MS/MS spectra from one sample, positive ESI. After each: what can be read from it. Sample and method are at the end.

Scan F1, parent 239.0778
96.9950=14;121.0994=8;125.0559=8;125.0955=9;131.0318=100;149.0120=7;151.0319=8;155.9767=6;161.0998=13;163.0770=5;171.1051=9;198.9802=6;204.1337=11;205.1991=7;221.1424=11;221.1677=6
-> Formula candidates: C9H11N4O4+ (30% of fragment height). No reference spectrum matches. It comes off at 183 s.

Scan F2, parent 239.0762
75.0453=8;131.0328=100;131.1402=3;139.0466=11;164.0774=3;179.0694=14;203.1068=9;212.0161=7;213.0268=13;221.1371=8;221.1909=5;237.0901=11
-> Ion formula probably C8H15O8+. It comes off at 226 s.
Peaks:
131.0328 = C5H7O4+

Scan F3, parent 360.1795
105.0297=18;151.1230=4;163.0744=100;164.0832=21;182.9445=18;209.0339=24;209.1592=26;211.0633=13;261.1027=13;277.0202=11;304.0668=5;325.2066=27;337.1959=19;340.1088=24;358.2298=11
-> Ion formula probably C20H26NO5+. A better scan would help confirm this. It comes off at 233 s.

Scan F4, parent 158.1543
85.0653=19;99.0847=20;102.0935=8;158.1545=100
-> Ion formula probably C9H20NO+. It comes off at 262 s.

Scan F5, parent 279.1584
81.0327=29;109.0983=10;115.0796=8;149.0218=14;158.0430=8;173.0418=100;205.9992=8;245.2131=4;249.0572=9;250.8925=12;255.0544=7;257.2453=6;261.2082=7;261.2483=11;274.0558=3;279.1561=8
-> Ion formula probably C16H23O4+. The call may need more than this one scan. Some main peaks are unassigned, so the spectrum may be mixed. It comes off at 277 s.

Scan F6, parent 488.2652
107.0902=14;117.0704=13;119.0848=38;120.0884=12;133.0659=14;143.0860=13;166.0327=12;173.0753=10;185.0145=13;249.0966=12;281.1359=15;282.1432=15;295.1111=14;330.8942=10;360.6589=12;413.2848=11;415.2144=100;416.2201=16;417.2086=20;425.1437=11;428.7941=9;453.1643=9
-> By mass alone: 143.0860 C11H11+, 117.0704 C9H9+. No formula scored well. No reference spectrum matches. It comes off at 315 s.

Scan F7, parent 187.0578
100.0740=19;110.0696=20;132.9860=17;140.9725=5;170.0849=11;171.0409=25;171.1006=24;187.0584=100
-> Ion formula probably C6H12NaO5+. This ion alone may not settle the call. It comes off at 339 s.

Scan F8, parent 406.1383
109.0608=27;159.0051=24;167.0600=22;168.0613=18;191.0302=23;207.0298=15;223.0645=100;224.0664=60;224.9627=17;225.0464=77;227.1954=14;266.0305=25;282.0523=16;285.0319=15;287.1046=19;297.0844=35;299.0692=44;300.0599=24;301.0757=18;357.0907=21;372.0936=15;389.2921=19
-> Ion formula probably C22H20N3O5+. It comes off at 383 s.

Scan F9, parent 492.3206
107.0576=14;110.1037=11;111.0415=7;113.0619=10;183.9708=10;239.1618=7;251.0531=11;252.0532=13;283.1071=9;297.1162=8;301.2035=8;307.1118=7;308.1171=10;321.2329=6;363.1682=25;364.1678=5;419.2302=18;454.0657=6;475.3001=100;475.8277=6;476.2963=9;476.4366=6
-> Ion formula probably C30H42N3O3+. It comes off at 442 s.

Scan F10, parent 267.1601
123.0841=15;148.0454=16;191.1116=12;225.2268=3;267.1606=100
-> Ion formula probably C15H23O4+. A better scan would help confirm this. It comes off at 456 s.

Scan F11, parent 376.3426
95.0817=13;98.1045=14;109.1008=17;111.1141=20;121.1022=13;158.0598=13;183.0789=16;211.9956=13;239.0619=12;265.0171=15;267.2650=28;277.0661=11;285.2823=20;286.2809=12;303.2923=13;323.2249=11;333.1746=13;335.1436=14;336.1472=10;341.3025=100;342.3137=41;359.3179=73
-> A weak lead: MG 18:0, C21H42O4, [M+NH4]+. It comes off at 472 s.
Peaks:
109.1008 = C8H13+
121.1022 = C9H13+
341.3025 = C21H41O3+ loss of H2O + NH3
359.3179 = C21H43O4+ loss of NH3

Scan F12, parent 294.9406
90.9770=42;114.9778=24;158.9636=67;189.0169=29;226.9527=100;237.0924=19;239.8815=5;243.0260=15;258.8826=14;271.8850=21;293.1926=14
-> Reads as inorganic or metal-containing ion. It comes off at 596 s.

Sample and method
MS platform: maXis
Sample: run type: blank
Data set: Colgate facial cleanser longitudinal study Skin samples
